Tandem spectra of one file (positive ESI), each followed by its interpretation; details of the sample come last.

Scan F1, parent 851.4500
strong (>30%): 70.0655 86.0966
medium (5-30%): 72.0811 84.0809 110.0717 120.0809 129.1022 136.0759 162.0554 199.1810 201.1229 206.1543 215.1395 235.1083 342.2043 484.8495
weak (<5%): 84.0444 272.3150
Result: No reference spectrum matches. Formula: undetermined. Small ions: 129.1022 C6H13N2O+, 120.0809 C8H10N+, 110.0717 C5H8N3+, 86.0966 C5H12N+, 70.0655 C4H8N+. Possible markers: 120.0809 (phenylalanine immonium), 86.0966 (leucine or isoleucine immonium), 70.0655 (proline immonium). It comes off at 3.6 min.

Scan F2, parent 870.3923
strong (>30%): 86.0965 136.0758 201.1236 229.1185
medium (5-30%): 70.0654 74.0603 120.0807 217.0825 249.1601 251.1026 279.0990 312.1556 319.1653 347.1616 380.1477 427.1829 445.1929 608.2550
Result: Tentative composition C38H60N7O14S+. It comes off at 3.6 min.

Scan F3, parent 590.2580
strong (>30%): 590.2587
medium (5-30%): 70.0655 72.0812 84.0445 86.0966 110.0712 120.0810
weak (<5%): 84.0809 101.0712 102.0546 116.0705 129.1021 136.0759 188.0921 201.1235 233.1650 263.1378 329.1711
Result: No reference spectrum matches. Formula: undetermined. Small ions: 120.0810 C8H10N+, 110.0712 C5H8N3+, 86.0966 C5H12N+, 72.0812 C4H10N+, 70.0655 C4H8N+. Possible markers: 120.0810 (phenylalanine immonium), 110.0712 (histidine immonium), 86.0966 (leucine or isoleucine immonium). It comes off at 3.6 min.

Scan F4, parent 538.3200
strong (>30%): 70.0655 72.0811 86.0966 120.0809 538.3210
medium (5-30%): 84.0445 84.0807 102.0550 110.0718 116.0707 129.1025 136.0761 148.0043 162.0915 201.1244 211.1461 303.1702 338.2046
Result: C24H45N5NaO7+; most likely C24H45N5O7 as [M+Na]+. No structure assigned. This ion alone may not settle the call. It comes off at 3.6 min.

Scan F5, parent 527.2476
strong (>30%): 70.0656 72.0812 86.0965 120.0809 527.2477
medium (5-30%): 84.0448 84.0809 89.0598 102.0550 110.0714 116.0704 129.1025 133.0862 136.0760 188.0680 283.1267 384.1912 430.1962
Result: C25H36N4NaO7+; most likely C25H36N4O7 as [M+Na]+. No structure assigned. This ion alone may not settle the call. It comes off at 3.6 min.

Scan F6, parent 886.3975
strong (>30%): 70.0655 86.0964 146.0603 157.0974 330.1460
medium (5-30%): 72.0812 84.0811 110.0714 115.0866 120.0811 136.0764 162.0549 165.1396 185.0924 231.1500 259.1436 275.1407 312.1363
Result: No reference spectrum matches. Formula: undetermined. Small ions: 157.0974 C7H13N2O2+, 110.0714 C5H8N3+, 86.0964 C5H12N+, 72.0812 C4H10N+, 70.0655 C4H8N+. Possible markers: 86.0964 (leucine or isoleucine immonium), 70.0655 (proline immonium). It comes off at 3.6 min.

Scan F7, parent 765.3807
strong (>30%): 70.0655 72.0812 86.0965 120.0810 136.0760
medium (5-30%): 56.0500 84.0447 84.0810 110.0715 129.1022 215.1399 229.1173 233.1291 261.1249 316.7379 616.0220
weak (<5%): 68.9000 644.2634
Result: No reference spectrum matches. Formula: undetermined. Small ions: 136.0760 C8H10NO+, 120.0810 C8H10N+, 86.0965 C5H12N+, 72.0812 C4H10N+, 70.0655 C4H8N+. Possible markers: 136.0760 (tyrosine immonium), 120.0810 (phenylalanine immonium), 86.0965 (leucine or isoleucine immonium). It comes off at 3.6 min.

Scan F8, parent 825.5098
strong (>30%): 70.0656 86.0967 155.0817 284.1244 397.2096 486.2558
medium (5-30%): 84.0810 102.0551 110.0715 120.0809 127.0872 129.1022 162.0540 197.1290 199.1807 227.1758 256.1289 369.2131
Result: Main product ions: 284.1244 C12H18N3O5+, 70.0656 C4H8N+. Tentative composition C39H69N8O11+. It comes off at 3.6 min.

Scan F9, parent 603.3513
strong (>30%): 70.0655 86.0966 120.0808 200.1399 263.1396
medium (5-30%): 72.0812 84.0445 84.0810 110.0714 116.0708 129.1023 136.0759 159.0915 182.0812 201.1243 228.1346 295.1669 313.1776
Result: Main product ions: 263.1396 C14H19N2O3+, 200.1399 C9H18N3O2+, 120.0808 C8H10N+, 86.0966 C5H12N+, 72.0812 C4H10N+, 70.0655 C4H8N+. C30H47N6O7+; most likely C30H46N6O7 as [M+H]+. No structure assigned. It comes off at 3.6 min.
Possible structures for C30H46N6O7 [M+H]+ (probability): CCC(C)C(NC(=O)C(N)CC(N)=O)C(=O)NC(C(=O)N1CCCC1C(=O)NC(Cc1ccccc1)C(=O)O)C(C)CC (in silico): 0.11; other: 0.89

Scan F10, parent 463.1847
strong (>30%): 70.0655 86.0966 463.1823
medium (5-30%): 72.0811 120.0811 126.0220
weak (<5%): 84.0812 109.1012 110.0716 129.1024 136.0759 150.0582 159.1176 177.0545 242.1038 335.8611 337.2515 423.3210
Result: Main product ions: 120.0811 C8H10N+, 86.0966 C5H12N+, 70.0655 C4H8N+. [M+Na]+ of C24H28N2O6; best candidate, uncertain: Diferuloyl putrescine, COc1cc(C=CC(=O)NCCCCNC(=O)C=Cc2ccc(O)c(OC)c2)ccc1O. Class: Cinnamic acids and derivatives. It comes off at 3.6 min.
Possible structures for C24H28N2O6 [M+Na]+ (probability): Diferuloyl putrescine, COc1cc(C=CC(=O)NCCCCNC(=O)C=Cc2ccc(O)c(OC)c2)ccc1O: 0.64; COc1ccc(C=CC(=O)NCCCCNC(=O)C=Cc2ccc(OC)c(O)c2)cc1O: 0.05; other: 0.31

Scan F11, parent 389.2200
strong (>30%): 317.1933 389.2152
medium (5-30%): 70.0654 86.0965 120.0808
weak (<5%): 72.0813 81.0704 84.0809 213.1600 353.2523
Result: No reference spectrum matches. Formula: undetermined. Small ions: 120.0808 C8H10N+, 86.0965 C5H12N+, 84.0809 C5H10N+, 72.0813 C4H10N+, 70.0654 C4H8N+. Possible markers: 120.0808 (phenylalanine immonium), 86.0965 (leucine or isoleucine immonium), 70.0654 (proline immonium). It comes off at 3.6 min.

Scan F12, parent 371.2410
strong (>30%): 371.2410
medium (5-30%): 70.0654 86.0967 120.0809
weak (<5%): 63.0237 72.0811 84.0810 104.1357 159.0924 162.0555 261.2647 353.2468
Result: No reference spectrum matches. Formula: undetermined. Small ions: 120.0809 C8H10N+, 86.0967 C5H12N+, 84.0810 C5H10N+, 72.0811 C4H10N+, 70.0654 C4H8N+. Possible markers: 120.0809 (phenylalanine immonium), 86.0967 (leucine or isoleucine immonium), 84.0810 (lysine or pipecolate immonium). It comes off at 3.6 min.

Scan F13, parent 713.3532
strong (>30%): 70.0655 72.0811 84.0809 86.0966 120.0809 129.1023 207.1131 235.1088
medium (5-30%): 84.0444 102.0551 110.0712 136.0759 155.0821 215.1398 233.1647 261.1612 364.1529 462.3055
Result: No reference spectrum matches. Formula: undetermined. Small ions: 129.1023 C6H13N2O+, 120.0809 C8H10N+, 86.0966 C5H12N+, 72.0811 C4H10N+, 70.0655 C4H8N+. Possible markers: 120.0809 (phenylalanine immonium), 86.0966 (leucine or isoleucine immonium), 70.0655 (proline immonium). It comes off at 3.6 min.

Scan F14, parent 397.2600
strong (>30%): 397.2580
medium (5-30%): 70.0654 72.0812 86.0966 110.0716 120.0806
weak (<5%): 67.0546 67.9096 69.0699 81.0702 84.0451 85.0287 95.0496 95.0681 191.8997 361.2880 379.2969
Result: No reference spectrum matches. Formula candidates: C23H33N4O2+ 0.76. If right, neutral C23H32N4O2, [M+H]+. Under C23H33N4O2+: peaks explained: 120.0806 C8H10N+, 86.0966 C5H12N+, 72.0812 C4H10N+, 70.0654 C4H8N+. It comes off at 3.6 min.

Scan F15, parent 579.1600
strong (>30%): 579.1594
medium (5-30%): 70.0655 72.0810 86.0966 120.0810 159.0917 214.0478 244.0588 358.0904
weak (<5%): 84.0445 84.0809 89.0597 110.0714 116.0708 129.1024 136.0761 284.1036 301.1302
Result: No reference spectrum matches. Formula: undetermined. Small ions: 159.0917 C10H11N2+, 120.0810 C8H10N+, 86.0966 C5H12N+, 72.0810 C4H10N+, 70.0655 C4H8N+. Possible markers: 159.0917 (tryptophan immonium), 120.0810 (phenylalanine immonium), 86.0966 (leucine or isoleucine immonium). It comes off at 3.7 min.

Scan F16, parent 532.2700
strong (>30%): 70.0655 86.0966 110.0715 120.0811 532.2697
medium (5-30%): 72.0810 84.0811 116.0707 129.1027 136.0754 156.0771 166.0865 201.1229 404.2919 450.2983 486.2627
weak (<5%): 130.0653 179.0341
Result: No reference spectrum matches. Formula candidates: C24H42N3O8S+ 0.13. Small ions: 120.0811 C8H10N+, 110.0715 C5H8N3+, 86.0966 C5H12N+, 72.0810 C4H10N+, 70.0655 C4H8N+. Possible markers: 120.0811 (phenylalanine immonium), 110.0715 (histidine immonium), 86.0966 (leucine or isoleucine immonium). It comes off at 3.7 min.

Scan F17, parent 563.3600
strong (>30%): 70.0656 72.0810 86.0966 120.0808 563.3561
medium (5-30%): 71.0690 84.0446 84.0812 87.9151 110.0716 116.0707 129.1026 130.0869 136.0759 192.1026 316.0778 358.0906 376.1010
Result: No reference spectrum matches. Formula: undetermined. Small ions: 120.0808 C8H10N+, 110.0716 C5H8N3+, 86.0966 C5H12N+, 72.0810 C4H10N+, 70.0656 C4H8N+. Possible markers: 120.0808 (phenylalanine immonium), 110.0716 (histidine immonium), 86.0966 (leucine or isoleucine immonium). It comes off at 3.7 min.

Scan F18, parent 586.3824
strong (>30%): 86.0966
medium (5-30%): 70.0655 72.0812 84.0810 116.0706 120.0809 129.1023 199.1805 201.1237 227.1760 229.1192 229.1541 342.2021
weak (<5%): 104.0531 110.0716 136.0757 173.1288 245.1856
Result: Peaks explained: 342.2021 C16H28N3O5+, 86.0966 C5H12N+, 70.0655 C4H8N+. C28H52N5O8+; most likely C28H51N5O8 as [M+H]+. No structure assigned. It comes off at 3.7 min.

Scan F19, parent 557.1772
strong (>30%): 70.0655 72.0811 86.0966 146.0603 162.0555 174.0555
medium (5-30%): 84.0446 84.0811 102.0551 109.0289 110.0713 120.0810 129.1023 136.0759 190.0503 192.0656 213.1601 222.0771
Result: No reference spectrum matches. Formula candidates: C27H29N2O11+ 0.10. Small ions: 129.1023 C6H13N2O+, 120.0810 C8H10N+, 86.0966 C5H12N+, 72.0811 C4H10N+, 70.0655 C4H8N+. Possible markers: 120.0810 (phenylalanine immonium), 86.0966 (leucine or isoleucine immonium), 70.0655 (proline immonium). It comes off at 3.7 min.

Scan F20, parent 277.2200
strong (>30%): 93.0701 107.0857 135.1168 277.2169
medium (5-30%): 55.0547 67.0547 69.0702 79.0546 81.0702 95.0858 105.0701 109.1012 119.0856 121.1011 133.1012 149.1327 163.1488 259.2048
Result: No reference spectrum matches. Formula candidates: C15H33O2S+ 0.18. Small ions: 69.0702 C5H9+, 67.0547 C5H7+, 55.0547 C4H7+. It comes off at 3.7 min.

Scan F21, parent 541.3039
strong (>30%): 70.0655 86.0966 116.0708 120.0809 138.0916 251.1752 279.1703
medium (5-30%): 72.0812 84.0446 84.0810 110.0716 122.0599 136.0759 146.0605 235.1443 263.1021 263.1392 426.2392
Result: Tentative composition C29H41N4O6+. A better scan would help confirm this. It comes off at 3.7 min.

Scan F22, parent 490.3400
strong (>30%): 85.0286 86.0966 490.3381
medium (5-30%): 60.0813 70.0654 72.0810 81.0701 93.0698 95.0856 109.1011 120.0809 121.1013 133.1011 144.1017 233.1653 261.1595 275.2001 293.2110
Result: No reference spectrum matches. Formula: undetermined. Small ions: 120.0809 C8H10N+, 86.0966 C5H12N+, 85.0286 C4H5O2+, 70.0654 C4H8N+, 60.0813 C3H10N+. Possible markers: 120.0809 (phenylalanine immonium), 86.0966 (leucine or isoleucine immonium), 85.0286 (the acylcarnitine marker). It comes off at 3.7 min.

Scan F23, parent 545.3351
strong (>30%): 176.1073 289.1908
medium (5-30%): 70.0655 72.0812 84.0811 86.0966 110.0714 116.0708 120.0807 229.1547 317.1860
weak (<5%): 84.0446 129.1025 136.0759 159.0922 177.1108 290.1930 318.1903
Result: Tentative composition C29H45N4O6+. A better scan would help confirm this. It comes off at 3.7 min.

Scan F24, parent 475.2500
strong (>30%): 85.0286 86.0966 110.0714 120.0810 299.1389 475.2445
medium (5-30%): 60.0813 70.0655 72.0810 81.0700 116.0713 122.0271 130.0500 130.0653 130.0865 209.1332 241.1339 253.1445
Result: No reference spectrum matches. Formula: undetermined. Small ions: 130.0653 C9H8N+, 120.0810 C8H10N+, 110.0714 C5H8N3+, 86.0966 C5H12N+, 85.0286 C4H5O2+. Possible markers: 130.0653 (indole methylene), 120.0810 (phenylalanine immonium), 110.0714 (histidine immonium). It comes off at 3.7 min.

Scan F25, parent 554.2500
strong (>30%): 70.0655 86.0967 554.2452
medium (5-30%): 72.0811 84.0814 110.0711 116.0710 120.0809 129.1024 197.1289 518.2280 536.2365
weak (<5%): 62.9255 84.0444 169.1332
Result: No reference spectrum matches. Formula candidates: C28H31F3N7O2+ 0.61; C29H36N3O8+ 0.39. If right, neutral C28H30F3N7O2, [M+H]+. Under C28H31F3N7O2+: fragments: 536.2365 C28H29F3N7O+, 518.2280 C28H27F3N7+, 120.0809 C8H10N+, 86.0967 C5H12N+, 72.0811 C4H10N+, 70.0655 C4H8N+. Losses from the precursor: 2 H2O to 518.2280. It comes off at 3.7 min.

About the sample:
Sample origin: Mus musculus
MS platform: Q Exactive
Material: caecum
Extract: methanol-water (1:1)
Method: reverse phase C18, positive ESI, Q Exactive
Data set: ABX 3D Mouse Plates 1-16
Keywords: 3DMouse
MassIVE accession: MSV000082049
